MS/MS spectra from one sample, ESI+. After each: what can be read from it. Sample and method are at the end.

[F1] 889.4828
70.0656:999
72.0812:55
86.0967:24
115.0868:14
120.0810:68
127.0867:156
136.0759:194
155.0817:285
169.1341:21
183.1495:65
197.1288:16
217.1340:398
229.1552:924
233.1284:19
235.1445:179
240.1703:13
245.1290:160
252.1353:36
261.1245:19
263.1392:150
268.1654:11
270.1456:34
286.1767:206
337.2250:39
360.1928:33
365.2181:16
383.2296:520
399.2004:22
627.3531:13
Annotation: [M+H]+ of C46H64N8O10; a weak lead is CCC(C)C(NC(=O)C1CCCN1C(=O)CNC(=O)C1CCCN1C(=O)C(Cc1ccccc1)NC(=O)C1CCCN1C(=O)C(Cc1ccc(O)cc1)NC(=O)C(N)C(C)C)C(=O)O or something close to it. Retention time: 378 s.
Candidates for C46H64N8O10 [M+H]+, with the chance of each: CCC(C)C(NC(=O)C1CCCN1C(=O)CNC(=O)C1CCCN1C(=O)C(Cc1ccccc1)NC(=O)C1CCCN1C(=O)C(Cc1ccc(O)cc1)NC(=O)C(N)C(C)C)C(=O)O (23%); CCC(C)C(NC(=O)C1CCCN1C(=O)CNC(=O)C1CCCN1C(=O)C(Cc1ccccc1)NC(=O)C1CCCN1C(=O)C(NC(=O)C(N)Cc1ccc(O)cc1)C(C)C)C(=O)O (in silico) (3%); not listed (74%)
Annotated peaks: 383.2296 C18H31N4O5+; 286.1767 C13H24N3O4+; 263.1392 C14H19N2O3+; 245.1290 C14H17N2O2+; 235.1445 C13H19N2O2+; 229.1552 C11H21N2O3+; 217.1340 C13H17N2O+; 183.1495 C10H19N2O+; 155.0817 C7H11N2O2+; 136.0759 C8H10NO+; 127.0867 C6H11N2O+; 120.0810 C8H10N+; 72.0812 C4H10N+; 70.0656 C4H8N+

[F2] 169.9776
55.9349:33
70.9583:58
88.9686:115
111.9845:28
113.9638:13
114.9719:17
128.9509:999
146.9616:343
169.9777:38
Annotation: Likely inorganic or metal-containing ion. Retention time: 352 s.

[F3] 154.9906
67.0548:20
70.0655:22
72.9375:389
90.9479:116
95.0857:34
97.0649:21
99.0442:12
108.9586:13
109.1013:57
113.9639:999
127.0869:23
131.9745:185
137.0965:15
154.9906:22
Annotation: Likely inorganic or metal-containing ion. Retention time: 365 s.

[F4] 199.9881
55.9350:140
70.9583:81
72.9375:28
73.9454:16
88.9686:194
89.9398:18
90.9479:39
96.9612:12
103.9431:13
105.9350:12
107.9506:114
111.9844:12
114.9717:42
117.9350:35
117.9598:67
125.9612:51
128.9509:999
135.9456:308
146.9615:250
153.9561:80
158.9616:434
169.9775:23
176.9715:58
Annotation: Likely inorganic or metal-containing ion. Retention time: 381 s.

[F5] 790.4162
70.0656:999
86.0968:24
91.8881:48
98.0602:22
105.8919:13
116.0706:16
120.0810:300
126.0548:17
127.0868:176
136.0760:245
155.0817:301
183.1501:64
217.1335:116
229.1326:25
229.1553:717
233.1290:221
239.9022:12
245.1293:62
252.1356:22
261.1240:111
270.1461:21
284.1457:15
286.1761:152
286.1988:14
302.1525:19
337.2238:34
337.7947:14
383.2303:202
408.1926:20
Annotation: [M+H]+ of C41H55N7O9; a weak lead is CCC(C)C(NC(=O)C1CCCN1C(=O)CNC(=O)C1CCCN1C(=O)C(Cc1ccccc1)NC(=O)C1CCCN1C(=O)C(N)Cc1ccc(O)cc1)C(=O)O or something close to it. Retention time: 360 s.
Candidates for C41H55N7O9 [M+H]+, with the chance of each: CCC(C)C(NC(=O)C1CCCN1C(=O)CNC(=O)C1CCCN1C(=O)C(Cc1ccccc1)NC(=O)C1CCCN1C(=O)C(N)Cc1ccc(O)cc1)C(=O)O (70%); CC(C)CC(NC(=O)C1CCCN1C(=O)CNC(=O)C1CCCN1C(=O)C(Cc1ccccc1)NC(=O)C1CCCN1C(=O)C(N)Cc1ccc(O)cc1)C(=O)O (in silico) (3%); not listed (27%)
Annotated peaks: 383.2303 C18H31N4O5+; 286.1761 C13H24N3O4+; 261.1240 C14H17N2O3+; 245.1293 C14H17N2O2+; 233.1290 C13H17N2O2+; 229.1553 C11H21N2O3+; 217.1335 C13H17N2O+; 183.1501 C10H19N2O+; 155.0817 C7H11N2O2+; 136.0760 C8H10NO+; 127.0868 C6H11N2O+; 120.0810 C8H10N+; 70.0656 C4H8N+

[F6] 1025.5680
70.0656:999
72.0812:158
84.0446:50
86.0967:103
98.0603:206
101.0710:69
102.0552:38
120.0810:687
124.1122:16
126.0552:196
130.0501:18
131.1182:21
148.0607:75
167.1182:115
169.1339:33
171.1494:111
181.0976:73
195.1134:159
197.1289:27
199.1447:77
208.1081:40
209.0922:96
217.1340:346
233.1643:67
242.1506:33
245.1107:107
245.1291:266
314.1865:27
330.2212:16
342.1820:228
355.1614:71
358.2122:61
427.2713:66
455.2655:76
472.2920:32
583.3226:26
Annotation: Ion formula probably C50H77N10O13+. Retention time: 355 s.
Annotated peaks: 427.2713 C24H35N4O3+; 358.2122 C20H28N3O3+; 342.1820 C19H24N3O3+; 245.1291 C14H17N2O2+; 217.1340 C13H17N2O+; 209.0922 C10H13N2O3+; 199.1447 C10H19N2O2+; 195.1134 C10H15N2O2+; 181.0976 C9H13N2O2+; 171.1494 C9H19N2O+; 167.1182 C9H15N2O+; 148.0607 C5H10NO4+; 126.0552 C6H8NO2+; 120.0810 C8H10N+; 101.0710 C4H9N2O+; 98.0603 C5H8NO+; 86.0967 C5H12N+; 84.0446 C4H6NO+; 72.0812 C4H10N+; 70.0656 C4H8N+

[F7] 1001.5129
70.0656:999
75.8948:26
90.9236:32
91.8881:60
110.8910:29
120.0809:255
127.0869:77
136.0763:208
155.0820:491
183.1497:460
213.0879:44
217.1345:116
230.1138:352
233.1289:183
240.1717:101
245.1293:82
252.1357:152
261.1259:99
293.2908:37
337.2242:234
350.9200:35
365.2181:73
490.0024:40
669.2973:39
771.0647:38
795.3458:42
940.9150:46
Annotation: [M+H]+ of C50H68N10O12; a weak lead is CCC(C)C(NC(=O)C1CCCN1C(=O)CNC(=O)C1CCCN1C(=O)C(Cc1ccccc1)NC(=O)C1CCCN1C(=O)C(N)Cc1ccc(O)cc1)C(=O)N1CCCC1C(=O)NC(CC(N)=O)C(=O)O or something close to it. Retention time: 345 s.
Candidates for C50H68N10O12 [M+H]+, with the chance of each: CCC(C)C(NC(=O)C1CCCN1C(=O)CNC(=O)C1CCCN1C(=O)C(Cc1ccccc1)NC(=O)C1CCCN1C(=O)C(N)Cc1ccc(O)cc1)C(=O)N1CCCC1C(=O)NC(CC(N)=O)C(=O)O (41%); not listed (59%)
Annotated peaks: 337.2242 C17H29N4O3+; 245.1293 C14H17N2O2+; 240.1717 C12H22N3O2+; 233.1289 C13H17N2O2+; 230.1138 C9H16N3O4+; 217.1345 C13H17N2O+; 183.1497 C10H19N2O+; 155.0820 C7H11N2O2+; 136.0763 C8H10NO+; 127.0869 C6H11N2O+; 120.0809 C8H10N+; 70.0656 C4H8N+

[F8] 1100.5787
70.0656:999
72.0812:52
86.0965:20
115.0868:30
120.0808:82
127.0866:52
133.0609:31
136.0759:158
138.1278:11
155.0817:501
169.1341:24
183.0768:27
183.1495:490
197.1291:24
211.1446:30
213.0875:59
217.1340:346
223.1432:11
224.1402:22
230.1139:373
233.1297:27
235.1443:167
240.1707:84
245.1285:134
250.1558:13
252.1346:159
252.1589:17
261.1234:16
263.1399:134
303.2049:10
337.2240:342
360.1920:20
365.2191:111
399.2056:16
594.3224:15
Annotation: [M+H]+ of C55H77N11O13; a weak lead is CCC(C)C(NC(=O)C1CCCN1C(=O)CNC(=O)C1CCCN1C(=O)C(Cc1ccccc1)NC(=O)C1CCCN1C(=O)C(Cc1ccc(O)cc1)NC(=O)C(N)C(C)C)C(=O)N1CCCC1C(=O)NC(CC(N)=O)C(=O)O or something close to it. Retention time: 362 s.
Candidates for C55H77N11O13 [M+H]+, with the chance of each: CCC(C)C(NC(=O)C1CCCN1C(=O)CNC(=O)C1CCCN1C(=O)C(Cc1ccccc1)NC(=O)C1CCCN1C(=O)C(Cc1ccc(O)cc1)NC(=O)C(N)C(C)C)C(=O)N1CCCC1C(=O)NC(CC(N)=O)C(=O)O (56%); not listed (44%)
Annotated peaks: 365.2191 C18H29N4O4+; 337.2240 C17H29N4O3+; 263.1399 C14H19N2O3+; 252.1346 C12H18N3O3+; 245.1285 C14H17N2O2+; 240.1707 C12H22N3O2+; 235.1443 C13H19N2O2+; 230.1139 C9H16N3O4+; 217.1340 C13H17N2O+; 213.0875 C9H13N2O4+; 183.1495 C10H19N2O+; 155.0817 C7H11N2O2+; 136.0759 C8H10NO+; 127.0866 C6H11N2O+; 120.0808 C8H10N+; 72.0812 C4H10N+; 70.0656 C4H8N+

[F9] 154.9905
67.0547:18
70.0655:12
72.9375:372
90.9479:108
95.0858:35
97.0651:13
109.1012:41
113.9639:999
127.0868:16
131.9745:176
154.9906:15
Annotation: Likely inorganic or metal-containing ion. Retention time: 342 s.

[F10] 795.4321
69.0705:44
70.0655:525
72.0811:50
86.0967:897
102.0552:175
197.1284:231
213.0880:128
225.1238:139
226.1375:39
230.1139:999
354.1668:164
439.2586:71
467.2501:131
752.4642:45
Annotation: Formula: undetermined. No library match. Retention time: 368 s.

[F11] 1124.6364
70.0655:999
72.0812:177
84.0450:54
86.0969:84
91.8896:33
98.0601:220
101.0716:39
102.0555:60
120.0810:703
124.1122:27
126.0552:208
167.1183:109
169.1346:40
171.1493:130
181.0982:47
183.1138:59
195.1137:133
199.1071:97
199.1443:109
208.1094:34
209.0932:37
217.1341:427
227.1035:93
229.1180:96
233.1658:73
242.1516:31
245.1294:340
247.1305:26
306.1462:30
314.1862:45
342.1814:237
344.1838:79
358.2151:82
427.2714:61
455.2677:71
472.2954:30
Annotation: Formula: undetermined. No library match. Retention time: 383 s.

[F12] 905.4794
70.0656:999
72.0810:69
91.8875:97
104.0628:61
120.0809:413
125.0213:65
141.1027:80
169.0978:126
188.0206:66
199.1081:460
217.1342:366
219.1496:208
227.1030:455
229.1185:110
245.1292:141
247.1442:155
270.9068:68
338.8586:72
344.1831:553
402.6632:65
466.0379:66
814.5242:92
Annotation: [M+H]+ of C46H64N8O11; probably CC(NC(=O)C(NC(=O)C(N)Cc1ccccc1)C(C)C)C(=O)N1CCCC1C(=O)NC(Cc1ccccc1)C(=O)N1CCCC1C(=O)NC(CCC(=O)O)C(=O)NC(C(=O)O)C(C)C or a near isomer. Retention time: 379 s.
Candidates for C46H64N8O11 [M+H]+, with the chance of each: CC(NC(=O)C(NC(=O)C(N)Cc1ccccc1)C(C)C)C(=O)N1CCCC1C(=O)NC(Cc1ccccc1)C(=O)N1CCCC1C(=O)NC(CCC(=O)O)C(=O)NC(C(=O)O)C(C)C (74%); not listed (26%)
Annotated peaks: 247.1442 C14H19N2O2+; 245.1292 C14H17N2O2+; 229.1185 C10H17N2O4+; 227.1030 C10H15N2O4+; 219.1496 C13H19N2O+; 217.1342 C13H17N2O+; 199.1081 C9H15N2O3+; 169.0978 C8H13N2O2+; 141.1027 C7H13N2O+; 120.0809 C8H10N+; 72.0810 C4H10N+; 70.0656 C4H8N+

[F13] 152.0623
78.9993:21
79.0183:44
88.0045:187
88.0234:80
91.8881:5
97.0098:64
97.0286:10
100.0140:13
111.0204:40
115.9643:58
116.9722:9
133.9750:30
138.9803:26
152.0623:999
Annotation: Formula: undetermined. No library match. Retention time: 361 s.

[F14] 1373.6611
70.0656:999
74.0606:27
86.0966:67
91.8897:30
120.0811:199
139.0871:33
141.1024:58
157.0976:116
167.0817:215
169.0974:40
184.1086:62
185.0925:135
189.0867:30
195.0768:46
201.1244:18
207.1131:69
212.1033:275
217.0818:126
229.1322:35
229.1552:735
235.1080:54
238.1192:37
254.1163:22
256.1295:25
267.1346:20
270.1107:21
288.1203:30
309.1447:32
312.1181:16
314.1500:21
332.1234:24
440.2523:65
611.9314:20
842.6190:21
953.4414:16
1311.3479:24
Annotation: Formula: undetermined. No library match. Retention time: 364 s.

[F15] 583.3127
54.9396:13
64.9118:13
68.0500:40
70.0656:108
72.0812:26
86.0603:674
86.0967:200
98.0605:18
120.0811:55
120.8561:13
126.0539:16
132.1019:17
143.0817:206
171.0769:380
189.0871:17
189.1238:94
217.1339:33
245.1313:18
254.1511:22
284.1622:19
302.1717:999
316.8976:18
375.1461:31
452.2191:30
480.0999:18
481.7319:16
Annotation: Formula: undetermined. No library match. Retention time: 356 s.

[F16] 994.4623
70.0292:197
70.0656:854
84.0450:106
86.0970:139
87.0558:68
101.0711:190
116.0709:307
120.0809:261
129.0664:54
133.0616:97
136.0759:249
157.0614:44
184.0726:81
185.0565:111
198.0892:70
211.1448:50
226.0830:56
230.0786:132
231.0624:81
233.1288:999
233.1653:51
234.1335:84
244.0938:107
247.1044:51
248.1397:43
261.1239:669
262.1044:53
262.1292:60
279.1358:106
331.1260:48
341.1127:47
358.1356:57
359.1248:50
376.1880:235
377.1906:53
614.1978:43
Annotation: Formula: undetermined. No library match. Retention time: 374 s.

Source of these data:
MS platform: Q Exactive
Study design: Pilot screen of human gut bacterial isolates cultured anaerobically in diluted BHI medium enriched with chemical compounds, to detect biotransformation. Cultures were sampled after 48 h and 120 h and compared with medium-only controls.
Setting: anaerobic culture
Extract: methanol-water (1:1)
Method: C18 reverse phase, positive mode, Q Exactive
Time: 48 h
Run type: medium control
Medium: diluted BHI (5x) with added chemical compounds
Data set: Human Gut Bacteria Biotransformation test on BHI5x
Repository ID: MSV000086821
